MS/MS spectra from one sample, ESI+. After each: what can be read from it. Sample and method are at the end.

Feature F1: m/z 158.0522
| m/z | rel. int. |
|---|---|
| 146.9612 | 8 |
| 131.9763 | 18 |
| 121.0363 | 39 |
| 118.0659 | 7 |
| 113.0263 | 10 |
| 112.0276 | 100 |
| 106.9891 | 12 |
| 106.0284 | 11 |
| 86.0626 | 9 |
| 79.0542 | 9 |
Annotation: By mass alone: 79.0542 C6H7+. tR 4.6 min.

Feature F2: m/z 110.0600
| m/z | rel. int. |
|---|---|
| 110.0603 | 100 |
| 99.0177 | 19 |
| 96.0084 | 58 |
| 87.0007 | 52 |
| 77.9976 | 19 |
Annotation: Ion formula probably C6H8NO+. Some main peaks are unassigned, so the spectrum may be mixed. tR 5.4 min.

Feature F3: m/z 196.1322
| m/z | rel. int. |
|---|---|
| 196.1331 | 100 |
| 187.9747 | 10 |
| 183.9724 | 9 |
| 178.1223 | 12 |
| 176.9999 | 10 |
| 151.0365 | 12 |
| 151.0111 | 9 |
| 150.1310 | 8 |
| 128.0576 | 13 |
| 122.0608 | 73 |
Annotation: Ion formula probably C11H18NO2+. (p = 0.61). tR 3.8 min.
Peaks:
- 196.1331 C11H18NO2+ (precursor)
- 178.1223 C11H16NO+
- 122.0608 C7H8NO+

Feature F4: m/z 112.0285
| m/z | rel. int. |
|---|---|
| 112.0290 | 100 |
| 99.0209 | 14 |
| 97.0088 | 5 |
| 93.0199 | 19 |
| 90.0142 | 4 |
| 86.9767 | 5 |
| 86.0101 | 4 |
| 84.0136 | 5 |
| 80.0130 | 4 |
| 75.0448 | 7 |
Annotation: By mass alone: 80.0130 C4H2NO+. tR 5.5 min.

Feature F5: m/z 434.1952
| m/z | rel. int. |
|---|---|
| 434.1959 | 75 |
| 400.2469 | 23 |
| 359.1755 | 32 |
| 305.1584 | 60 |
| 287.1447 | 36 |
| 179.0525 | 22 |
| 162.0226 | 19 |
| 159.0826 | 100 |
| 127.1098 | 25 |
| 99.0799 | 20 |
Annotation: Unassigned. tR 4.5 min.

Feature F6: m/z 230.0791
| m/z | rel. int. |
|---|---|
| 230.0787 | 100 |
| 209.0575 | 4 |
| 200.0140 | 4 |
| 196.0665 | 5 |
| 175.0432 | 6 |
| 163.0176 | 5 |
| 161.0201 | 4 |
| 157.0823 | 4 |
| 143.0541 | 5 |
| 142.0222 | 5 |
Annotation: Composition C11H13NNaO3+; not identified further. Another ion of the same compound would help confirm this. tR 3.9 min.

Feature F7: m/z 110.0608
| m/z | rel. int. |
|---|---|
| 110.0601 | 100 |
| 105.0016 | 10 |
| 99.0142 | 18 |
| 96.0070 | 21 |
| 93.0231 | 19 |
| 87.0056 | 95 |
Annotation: Ion formula probably C6H8NO+. Some main peaks are unassigned, so the spectrum may be mixed. tR 4.5 min.

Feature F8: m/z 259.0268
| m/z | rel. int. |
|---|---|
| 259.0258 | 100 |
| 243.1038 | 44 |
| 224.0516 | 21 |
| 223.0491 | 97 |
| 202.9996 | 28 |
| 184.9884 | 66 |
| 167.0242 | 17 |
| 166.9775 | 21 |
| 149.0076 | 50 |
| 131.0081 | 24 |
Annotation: Mass differences fit HCl to 223.0491. tR 5.0 min.

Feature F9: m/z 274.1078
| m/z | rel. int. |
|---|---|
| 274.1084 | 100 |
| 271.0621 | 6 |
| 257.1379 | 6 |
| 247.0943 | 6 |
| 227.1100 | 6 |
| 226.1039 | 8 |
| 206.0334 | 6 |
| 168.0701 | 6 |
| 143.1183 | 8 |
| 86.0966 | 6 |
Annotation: Mass differences fit CH4S to 226.1039. By mass alone: 86.0966 C5H12N+. Possible markers: 86.0966 (leucine or isoleucine immonium). tR 4.0 min.

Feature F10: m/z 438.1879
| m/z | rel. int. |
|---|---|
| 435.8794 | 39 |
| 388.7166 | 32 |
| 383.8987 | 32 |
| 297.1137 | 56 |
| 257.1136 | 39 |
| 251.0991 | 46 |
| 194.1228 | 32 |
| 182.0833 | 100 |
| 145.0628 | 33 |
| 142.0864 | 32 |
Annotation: Ion formula probably C20H28N3O8+. tR 3.9 min.

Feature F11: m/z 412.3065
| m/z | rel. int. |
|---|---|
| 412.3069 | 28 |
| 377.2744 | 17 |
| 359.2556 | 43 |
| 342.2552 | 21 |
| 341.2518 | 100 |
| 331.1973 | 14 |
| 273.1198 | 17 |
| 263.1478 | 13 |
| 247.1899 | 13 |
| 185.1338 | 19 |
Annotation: Ion C23H42NO5+, likely [M+NH4]+ of C23H38O5; structure open. Some main peaks are unassigned, so the spectrum may be mixed. tR 6.1 min.

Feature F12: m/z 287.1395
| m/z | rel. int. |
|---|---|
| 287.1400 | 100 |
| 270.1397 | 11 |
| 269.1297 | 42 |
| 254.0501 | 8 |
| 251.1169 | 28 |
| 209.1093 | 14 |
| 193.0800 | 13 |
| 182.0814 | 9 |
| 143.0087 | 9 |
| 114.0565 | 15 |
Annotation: Ion C16H19N2O3+, likely [M+H]+ of C16H18N2O3; structure open. tR 3.7 min.

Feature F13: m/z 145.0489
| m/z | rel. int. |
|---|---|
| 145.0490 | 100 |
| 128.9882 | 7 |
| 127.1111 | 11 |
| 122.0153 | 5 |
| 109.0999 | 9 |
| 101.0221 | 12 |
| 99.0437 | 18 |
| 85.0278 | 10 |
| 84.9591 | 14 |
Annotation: Composition C6H9O4+; not identified further. tR 4.2 min.

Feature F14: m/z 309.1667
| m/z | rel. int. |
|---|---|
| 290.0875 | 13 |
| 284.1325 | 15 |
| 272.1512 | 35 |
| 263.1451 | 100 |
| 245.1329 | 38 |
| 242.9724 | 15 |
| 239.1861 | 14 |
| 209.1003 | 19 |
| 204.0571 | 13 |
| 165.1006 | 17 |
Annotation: No annotation. tR 6.1 min.

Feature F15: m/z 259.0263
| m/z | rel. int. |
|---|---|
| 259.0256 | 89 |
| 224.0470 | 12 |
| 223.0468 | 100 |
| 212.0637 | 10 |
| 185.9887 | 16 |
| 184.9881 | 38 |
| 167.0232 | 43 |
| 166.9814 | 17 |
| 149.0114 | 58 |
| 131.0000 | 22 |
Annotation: Reads as metal adduct ion. (p = 0.63). tR 5.8 min.

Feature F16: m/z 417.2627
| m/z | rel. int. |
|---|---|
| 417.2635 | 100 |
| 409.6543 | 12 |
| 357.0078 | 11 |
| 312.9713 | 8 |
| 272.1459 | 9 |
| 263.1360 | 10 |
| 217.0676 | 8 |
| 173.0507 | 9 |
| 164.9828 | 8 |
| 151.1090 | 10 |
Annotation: Composition C23H38NaO5+; not identified further. Another ion of the same compound would help confirm this. tR 6.1 min.

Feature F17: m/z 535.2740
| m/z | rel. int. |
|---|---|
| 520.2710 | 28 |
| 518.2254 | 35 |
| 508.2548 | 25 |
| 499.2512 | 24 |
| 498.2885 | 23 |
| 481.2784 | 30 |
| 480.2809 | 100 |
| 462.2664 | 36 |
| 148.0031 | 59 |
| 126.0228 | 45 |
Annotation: Mass differences fit 2 H2O to 499.2512. tR 5.1 min.

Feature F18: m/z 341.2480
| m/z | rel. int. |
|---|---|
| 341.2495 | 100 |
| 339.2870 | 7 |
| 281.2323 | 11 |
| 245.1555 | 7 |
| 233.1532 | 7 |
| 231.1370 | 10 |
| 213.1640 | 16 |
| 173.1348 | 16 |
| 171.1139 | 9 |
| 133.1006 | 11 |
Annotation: Ion formula probably C23H33O2+. tR 6.1 min.

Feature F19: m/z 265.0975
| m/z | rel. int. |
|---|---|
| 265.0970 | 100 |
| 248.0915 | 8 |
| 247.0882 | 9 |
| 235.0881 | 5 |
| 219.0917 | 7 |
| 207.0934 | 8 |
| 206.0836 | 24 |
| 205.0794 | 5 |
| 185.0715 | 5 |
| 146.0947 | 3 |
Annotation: [M+H]+ of C16H12N2O2; best candidate, uncertain: Perlolyrine, OCc1ccc(-c2nccc3c2[nH]c2ccccc23)o1. (p = 0.67). tR 4.3 min.
Peaks:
- 265.0970 C16H13N2O2+ (precursor)
- 247.0882 C16H11N2O+
- 235.0881 C15H11N2O+
- 219.0917 C15H11N2+
- 207.0934 C14H11N2+
- 185.0715 C11H9N2O+
Possible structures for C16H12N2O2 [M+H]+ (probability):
- 0.67 Perlolyrine, OCc1ccc(-c2nccc3c2[nH]c2ccccc23)o1
- 0.33 something else

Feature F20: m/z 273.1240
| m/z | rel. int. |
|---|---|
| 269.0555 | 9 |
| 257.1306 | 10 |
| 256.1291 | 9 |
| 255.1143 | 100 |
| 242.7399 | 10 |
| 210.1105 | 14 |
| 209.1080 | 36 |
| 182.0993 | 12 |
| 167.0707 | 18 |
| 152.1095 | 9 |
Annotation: Ion C15H17N2O3+, likely [M+H]+ of C15H16N2O3; structure open. (p = 0.85). tR 3.7 min.
Peaks:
- 255.1143 C15H15N2O2+
- 209.1080 C14H13N2+
- 167.0707 C9H11O3+
Possible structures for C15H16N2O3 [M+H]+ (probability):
- 0.19 2-morpholin-4-yl-5-pyrrol-1-ylbenzoic acid, O=C(O)c1cc(-n2cccc2)ccc1N1CCOCC1
- 0.81 something else

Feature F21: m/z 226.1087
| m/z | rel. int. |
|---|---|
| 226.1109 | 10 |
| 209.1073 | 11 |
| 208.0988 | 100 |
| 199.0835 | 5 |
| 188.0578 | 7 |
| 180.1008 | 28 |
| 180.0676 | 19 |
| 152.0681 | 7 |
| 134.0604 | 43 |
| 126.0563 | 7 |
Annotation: Ion formula probably C11H16NO4+. Another ion of the same compound would help confirm this. (p = 0.77). tR 4.1 min.
Peaks:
- 208.0988 C11H14NO3+
- 134.0604 C8H8NO+
- 126.0563 C6H8NO2+

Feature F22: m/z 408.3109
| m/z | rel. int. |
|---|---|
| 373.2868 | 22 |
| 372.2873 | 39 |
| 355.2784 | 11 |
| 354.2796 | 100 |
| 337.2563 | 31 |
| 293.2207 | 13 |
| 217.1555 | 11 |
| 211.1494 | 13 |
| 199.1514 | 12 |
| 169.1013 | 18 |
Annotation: Ion C24H42NO4+, likely [M+H]+ of C24H41NO4; structure open. tR 6.0 min.

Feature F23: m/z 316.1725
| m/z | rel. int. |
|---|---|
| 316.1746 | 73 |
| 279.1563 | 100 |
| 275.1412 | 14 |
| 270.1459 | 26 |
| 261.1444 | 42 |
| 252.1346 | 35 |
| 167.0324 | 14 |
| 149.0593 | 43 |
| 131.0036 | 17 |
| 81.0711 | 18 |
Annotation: By mass alone: 81.0711 C6H9+. tR 6.2 min.

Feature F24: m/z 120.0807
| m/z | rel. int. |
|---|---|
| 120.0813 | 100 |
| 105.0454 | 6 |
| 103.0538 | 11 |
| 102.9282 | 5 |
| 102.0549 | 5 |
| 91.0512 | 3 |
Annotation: Composition C8H10N+; not identified further. tR 4.0 min.

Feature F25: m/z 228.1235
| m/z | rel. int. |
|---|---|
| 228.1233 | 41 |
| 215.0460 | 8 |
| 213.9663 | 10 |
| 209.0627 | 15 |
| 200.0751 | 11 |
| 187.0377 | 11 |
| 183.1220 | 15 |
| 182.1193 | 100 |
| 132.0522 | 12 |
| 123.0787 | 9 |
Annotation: Ion formula probably C11H18NO4+. Likely class: Carboxylic acids and derivatives. (p = 0.86). tR 4.5 min.
Peaks:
- 228.1233 C11H18NO4+ (precursor)
- 182.1193 C10H16NO2+

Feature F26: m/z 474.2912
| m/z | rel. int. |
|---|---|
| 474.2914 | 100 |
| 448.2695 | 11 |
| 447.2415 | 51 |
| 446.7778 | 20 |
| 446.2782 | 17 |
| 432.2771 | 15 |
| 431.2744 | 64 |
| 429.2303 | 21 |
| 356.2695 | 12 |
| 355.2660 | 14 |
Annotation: No confident match or formula. tR 6.2 min.

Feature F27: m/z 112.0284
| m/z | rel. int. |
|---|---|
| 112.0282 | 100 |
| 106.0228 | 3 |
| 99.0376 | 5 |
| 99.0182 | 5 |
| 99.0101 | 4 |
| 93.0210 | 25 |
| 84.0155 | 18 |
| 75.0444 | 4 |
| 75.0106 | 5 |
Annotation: Unknown. tR 5.0 min.

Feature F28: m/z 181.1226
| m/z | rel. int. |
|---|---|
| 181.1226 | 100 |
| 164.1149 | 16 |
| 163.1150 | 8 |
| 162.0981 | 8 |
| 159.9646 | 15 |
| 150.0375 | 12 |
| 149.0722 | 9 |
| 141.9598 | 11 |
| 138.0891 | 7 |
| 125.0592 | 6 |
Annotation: Ion formula probably C11H17O2+. This spectrum alone may not be enough to confirm it. tR 5.8 min.

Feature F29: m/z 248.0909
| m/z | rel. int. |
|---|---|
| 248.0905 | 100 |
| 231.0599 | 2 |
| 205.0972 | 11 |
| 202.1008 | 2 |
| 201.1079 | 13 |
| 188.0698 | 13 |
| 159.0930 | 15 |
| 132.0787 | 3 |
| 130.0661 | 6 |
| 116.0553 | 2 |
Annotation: Ion formula probably C11H15NNaO4+. Another ion of the same compound would help confirm this. tR 4.1 min.

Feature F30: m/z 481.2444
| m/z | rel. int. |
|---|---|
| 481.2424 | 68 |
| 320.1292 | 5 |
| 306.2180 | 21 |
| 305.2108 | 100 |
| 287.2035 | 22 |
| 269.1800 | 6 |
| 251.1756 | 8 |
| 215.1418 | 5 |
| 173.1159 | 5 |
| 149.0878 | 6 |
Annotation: Ion C25H37O9+, likely [M+H]+ of C25H36O9; structure open. This scan alone may not settle the call. (p = 0.89). tR 4.5 min.
Peaks:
- 481.2424 C25H37O9+ (precursor)
- 305.2108 C19H29O3+
- 287.2035 C19H27O2+
- 215.1418 C15H19O+

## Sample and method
Species: Mus musculus
Mass spectrometer: Bruker impact HD (Q-TOF)
Sample: time: embryonic day 17.5; material: maternal liver
Title: Maternal and fetal metabolites during MIA (mouse) Streptomycin/control E17.5
